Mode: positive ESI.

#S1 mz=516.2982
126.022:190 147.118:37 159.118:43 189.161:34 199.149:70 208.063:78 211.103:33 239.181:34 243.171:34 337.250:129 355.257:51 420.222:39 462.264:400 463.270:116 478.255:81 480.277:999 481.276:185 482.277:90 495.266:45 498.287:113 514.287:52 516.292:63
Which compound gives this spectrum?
Composition C26H46NO7S+; not identified further. This scan alone may not settle the call. Estimated probability 0.92. Retention time: 236 s.
Annotated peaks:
  498.287 = C26H44NO6S+ loss of H2O
  480.277 = C26H42NO5S+ loss of 2 H2O
  462.264 = C26H40NO4S+ loss of 3 H2O
  208.063 = C7H14NO4S+
  126.022 = C2H8NO3S+

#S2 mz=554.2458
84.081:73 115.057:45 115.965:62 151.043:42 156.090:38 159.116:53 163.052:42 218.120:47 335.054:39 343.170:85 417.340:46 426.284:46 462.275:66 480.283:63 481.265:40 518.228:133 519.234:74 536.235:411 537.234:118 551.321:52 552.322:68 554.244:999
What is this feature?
Precursor loses H2O to 536.235. Low-mass fragments fit 159.116 C12H15+, 84.081 C5H10N+. Possible markers: 84.081 (lysine or pipecolate immonium). Retention time: 241 s.

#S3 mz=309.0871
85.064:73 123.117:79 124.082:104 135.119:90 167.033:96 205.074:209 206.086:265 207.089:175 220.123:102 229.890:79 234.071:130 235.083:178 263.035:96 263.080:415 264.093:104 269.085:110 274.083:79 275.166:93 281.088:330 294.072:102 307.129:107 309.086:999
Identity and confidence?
Tentative composition C17H13N2O4+. Retention time: 234 s.

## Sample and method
Species: Mus musculus
MS platform: maXis
Health: autism spectrum disorder model
Dataset: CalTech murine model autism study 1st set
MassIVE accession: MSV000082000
